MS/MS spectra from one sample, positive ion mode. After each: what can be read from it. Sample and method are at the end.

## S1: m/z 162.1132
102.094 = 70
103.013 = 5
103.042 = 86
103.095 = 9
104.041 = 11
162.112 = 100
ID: Best ion formula, uncertain: C7H16NO3+. A better scan would help confirm this. Much of the strong signal is not assigned to this ion. Eluted at 0.3 min.

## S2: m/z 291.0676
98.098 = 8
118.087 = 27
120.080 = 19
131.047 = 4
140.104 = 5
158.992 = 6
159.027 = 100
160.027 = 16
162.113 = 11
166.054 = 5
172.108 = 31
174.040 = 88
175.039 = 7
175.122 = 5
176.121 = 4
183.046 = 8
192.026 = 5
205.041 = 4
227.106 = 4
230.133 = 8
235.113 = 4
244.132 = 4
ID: Losses from the precursor: C5H8O4 to 159.027. [M+Na]+ of C10H12N4O5, probably Inosine, O=c1nc[nH]c2c1ncn2C1OC(CO)C(O)C1O. Class: Purine nucleosides. Another ion of the same compound would help confirm this. (p = 0.74). Eluted at 0.4 min.

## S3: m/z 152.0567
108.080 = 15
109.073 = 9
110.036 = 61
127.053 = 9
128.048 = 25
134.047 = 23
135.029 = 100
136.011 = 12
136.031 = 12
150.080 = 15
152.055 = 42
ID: Losses from the precursor: H2O to 134.047. Composition C5H6N5O+; not identified further. A better scan would help confirm this. (p = 0.94). Eluted at 0.4 min.

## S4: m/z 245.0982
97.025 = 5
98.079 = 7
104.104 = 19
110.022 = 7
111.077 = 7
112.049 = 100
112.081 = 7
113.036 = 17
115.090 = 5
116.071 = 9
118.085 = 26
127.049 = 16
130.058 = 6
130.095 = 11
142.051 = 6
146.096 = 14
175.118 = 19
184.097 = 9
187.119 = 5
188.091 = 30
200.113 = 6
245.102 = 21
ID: By mass alone: 116.071 C5H10NO2+, 112.049 C4H6N3O+. No formula scored well. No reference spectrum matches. Eluted at 0.5 min.

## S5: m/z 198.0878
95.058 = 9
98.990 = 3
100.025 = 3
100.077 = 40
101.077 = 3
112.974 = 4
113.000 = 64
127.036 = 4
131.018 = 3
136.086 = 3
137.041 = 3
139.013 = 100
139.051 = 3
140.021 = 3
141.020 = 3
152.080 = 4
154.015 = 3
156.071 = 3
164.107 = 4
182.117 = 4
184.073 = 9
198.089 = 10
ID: Losses from the precursor: C3H9N to 139.013. By mass alone: 100.077 C5H10NO+. Tentative formulas, best first: C8H12N3O3+ 0.67. If right, neutral C8H11N3O3, [M+H]+. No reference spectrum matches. Eluted at 0.5 min.

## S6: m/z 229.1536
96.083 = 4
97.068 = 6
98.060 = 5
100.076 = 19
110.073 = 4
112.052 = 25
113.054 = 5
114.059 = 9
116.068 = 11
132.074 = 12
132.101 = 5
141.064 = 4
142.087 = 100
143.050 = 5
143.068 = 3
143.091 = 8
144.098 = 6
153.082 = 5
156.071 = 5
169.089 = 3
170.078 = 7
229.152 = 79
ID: [M]+ of C11H21N2O3, probably Tmap, CC(C(=O)N1CCCC1C(=O)[O-])[N+](C)(C)C. A better scan would help confirm this. (p = 0.73). Eluted at 0.6 min.
Ranked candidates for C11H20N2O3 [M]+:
- Tmap, CC(C(=O)N1CCCC1C(=O)[O-])[N+](C)(C)C, p=0.73
- not listed, p=0.27

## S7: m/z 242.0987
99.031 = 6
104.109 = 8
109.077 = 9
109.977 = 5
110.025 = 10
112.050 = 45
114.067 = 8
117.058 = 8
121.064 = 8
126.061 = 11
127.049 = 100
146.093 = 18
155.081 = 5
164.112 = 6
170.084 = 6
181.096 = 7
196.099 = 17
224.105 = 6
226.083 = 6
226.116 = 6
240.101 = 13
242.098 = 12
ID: Best ion formula, uncertain: C11H16NO5+. Another ion of the same compound would help confirm this. Eluted at 0.6 min.

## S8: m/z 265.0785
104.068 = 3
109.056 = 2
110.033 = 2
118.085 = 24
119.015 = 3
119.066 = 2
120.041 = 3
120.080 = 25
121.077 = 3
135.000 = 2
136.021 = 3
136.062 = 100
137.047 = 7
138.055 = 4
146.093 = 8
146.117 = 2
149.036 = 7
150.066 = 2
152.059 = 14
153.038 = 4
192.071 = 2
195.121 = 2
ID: Likely formula C10H14N2O5 ([M+Na]+, ion C10H14N2NaO5+). Another ion of the same compound would help confirm this. (p = 0.80). Eluted at 0.6 min.

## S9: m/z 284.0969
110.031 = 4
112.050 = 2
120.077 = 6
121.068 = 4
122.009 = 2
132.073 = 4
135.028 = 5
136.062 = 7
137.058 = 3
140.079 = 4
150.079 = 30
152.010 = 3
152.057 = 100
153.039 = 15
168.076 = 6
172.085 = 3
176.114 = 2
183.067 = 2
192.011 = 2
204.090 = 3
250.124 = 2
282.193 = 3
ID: Losses from the precursor: C5H8O4 to 152.057. [M+H]+ of C10H13N5O5; a weak lead is Guanosine, Nc1nc2c(ncn2C2OC(CO)C(O)C2O)c(=O)[nH]1 or something close to it. (p = 0.56). Eluted at 0.6 min.
Ranked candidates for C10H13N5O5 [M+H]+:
- Guanosine, Nc1nc2c(ncn2C2OC(CO)C(O)C2O)c(=O)[nH]1, p=0.15
- not listed, p=0.85

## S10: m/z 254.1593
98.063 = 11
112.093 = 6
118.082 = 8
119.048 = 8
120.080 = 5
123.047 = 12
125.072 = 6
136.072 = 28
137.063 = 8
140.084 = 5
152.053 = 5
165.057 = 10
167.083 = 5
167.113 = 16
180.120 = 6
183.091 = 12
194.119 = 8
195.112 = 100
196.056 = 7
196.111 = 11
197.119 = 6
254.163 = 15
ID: [M+H]+ of C11H19N5O2; a weak lead is Verpacamide A, NC(N)=NCCCC1NC(=O)C2CCCN2C1=O or something close to it. Class: Carboxylic acids and derivatives. A better scan would help confirm this. (p = 0.64). Eluted at 1.3 min.
Ranked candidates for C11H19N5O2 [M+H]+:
- Verpacamide A, NC(N)=NCCCC1NC(=O)C2CCCN2C1=O, p=0.64
- not listed, p=0.36

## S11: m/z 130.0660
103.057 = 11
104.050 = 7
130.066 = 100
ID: Composition C9H8N+; not identified further. A better scan would help confirm this. Eluted at 1.7 min.

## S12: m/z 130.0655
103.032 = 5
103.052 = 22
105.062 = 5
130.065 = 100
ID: Composition C9H8N+; not identified further. A better scan would help confirm this. Eluted at 1.8 min.

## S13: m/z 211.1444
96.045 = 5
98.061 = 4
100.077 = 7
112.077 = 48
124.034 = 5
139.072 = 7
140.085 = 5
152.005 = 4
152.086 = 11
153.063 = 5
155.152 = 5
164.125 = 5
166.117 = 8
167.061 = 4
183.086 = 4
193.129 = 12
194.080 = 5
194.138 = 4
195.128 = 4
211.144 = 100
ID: Best ion formula, uncertain: C11H19N2O2+. A better scan would help confirm this. Eluted at 2.3 min.

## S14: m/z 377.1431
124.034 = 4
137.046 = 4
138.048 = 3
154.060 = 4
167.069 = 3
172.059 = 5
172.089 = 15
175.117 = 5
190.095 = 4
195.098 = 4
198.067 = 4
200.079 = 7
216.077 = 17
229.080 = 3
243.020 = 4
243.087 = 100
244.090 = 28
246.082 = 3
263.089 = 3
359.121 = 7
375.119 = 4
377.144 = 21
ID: [M+H]+ of C17H20N4O6, probably Riboflavin, Cc1cc2nc3c(=O)[nH]c(=O)nc-3n(CC(O)C(O)C(O)CO)c2cc1C. Class: Pteridines and derivatives. (p = 0.88). Eluted at 2.7 min.
Ranked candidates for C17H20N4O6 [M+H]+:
- Riboflavin, Cc1cc2nc3c(=O)[nH]c(=O)nc-3n(CC(O)C(O)C(O)CO)c2cc1C, p=0.88
- not listed, p=0.12

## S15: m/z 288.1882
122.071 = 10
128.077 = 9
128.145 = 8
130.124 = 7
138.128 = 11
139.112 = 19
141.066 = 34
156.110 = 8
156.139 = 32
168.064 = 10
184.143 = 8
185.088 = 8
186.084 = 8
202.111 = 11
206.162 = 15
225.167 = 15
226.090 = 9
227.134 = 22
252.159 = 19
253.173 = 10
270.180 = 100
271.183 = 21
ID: Losses from the precursor: H2O to 270.180. By mass alone: 130.124 C7H16NO+, 128.145 C8H18N+. Tentative formulas, best first: C13H26N3O4+ 0.12. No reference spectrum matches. Eluted at 2.8 min.

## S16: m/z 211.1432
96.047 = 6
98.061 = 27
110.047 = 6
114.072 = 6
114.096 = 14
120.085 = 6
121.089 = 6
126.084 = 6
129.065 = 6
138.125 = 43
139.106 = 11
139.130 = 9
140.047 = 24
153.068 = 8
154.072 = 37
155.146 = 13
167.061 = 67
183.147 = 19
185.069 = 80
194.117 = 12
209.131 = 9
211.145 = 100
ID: Losses from the precursor: NH3 to 194.117. Best ion formula, uncertain: C11H19N2O2+. Much of the strong signal is not assigned to this ion. Eluted at 2.9 min.

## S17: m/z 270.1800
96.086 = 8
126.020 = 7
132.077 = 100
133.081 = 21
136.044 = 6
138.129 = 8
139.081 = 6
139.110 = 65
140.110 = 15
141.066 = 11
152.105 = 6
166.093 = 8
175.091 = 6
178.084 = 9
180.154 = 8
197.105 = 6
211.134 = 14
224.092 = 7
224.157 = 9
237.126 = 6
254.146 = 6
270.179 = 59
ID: By mass alone: 138.129 C9H16N+. Tentative formulas, best first: C13H24N3O3+ 0.18. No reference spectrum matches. Eluted at 2.9 min.

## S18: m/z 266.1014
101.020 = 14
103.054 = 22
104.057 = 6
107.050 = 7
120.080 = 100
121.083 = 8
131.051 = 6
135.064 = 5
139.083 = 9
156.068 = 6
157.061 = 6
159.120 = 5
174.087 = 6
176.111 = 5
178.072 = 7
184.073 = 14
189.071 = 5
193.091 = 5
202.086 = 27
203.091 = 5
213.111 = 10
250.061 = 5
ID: Losses from the precursor: CH2O2 + H2O to 202.086. [M+H]+ of C13H15NO5; best candidate, uncertain: N-succinyl-phenylalanine, O=C(O)CCC(=O)NC(Cc1ccccc1)C(=O)O. Class: Carboxylic acids and derivatives. (p = 0.66). Eluted at 2.9 min.
Ranked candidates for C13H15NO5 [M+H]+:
- N-succinyl-phenylalanine, O=C(O)CCC(=O)NC(Cc1ccccc1)C(=O)O, p=0.66
- not listed, p=0.34

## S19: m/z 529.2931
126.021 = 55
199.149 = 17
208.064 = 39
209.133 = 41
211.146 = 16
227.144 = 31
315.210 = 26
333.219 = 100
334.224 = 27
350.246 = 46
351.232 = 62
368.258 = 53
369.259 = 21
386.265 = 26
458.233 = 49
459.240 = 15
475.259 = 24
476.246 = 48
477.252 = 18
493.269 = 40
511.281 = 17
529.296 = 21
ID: Losses from the precursor: H2O to 511.281, 2 H2O to 493.269, 3 H2O to 475.259. Best ion formula, uncertain: C26H45N2O7S+. Class: Steroids and steroid derivatives. (p = 0.54). Eluted at 3.2 min.

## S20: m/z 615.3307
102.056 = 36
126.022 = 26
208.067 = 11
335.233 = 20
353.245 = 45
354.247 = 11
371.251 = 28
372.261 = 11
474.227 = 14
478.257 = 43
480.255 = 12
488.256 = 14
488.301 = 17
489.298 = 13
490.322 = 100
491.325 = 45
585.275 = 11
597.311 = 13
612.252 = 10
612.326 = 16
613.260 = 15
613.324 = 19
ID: Best ion formula, uncertain: C27H47N6O10+. A better scan would help confirm this. (p = 0.69). Eluted at 3.3 min.

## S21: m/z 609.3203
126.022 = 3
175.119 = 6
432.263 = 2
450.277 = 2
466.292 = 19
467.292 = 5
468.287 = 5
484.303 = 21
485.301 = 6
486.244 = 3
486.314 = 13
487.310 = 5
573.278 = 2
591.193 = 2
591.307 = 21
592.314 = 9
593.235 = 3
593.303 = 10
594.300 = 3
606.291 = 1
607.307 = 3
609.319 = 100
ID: Losses from the precursor: H2O to 591.307. Best ion formula, uncertain: C31H46N4NaO7+. Another ion of the same compound would help confirm this. (p = 0.51). Eluted at 3.4 min.

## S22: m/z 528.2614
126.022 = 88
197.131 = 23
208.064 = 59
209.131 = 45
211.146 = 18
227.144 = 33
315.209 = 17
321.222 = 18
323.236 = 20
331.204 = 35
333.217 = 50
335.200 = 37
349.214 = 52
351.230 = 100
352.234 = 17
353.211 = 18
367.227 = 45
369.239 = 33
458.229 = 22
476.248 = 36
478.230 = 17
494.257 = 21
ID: Best ion formula, uncertain: C26H42NO8S+. (p = 0.56). Eluted at 3.5 min.

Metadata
Source given for the study: animalia
MS platform: maXis
Preparation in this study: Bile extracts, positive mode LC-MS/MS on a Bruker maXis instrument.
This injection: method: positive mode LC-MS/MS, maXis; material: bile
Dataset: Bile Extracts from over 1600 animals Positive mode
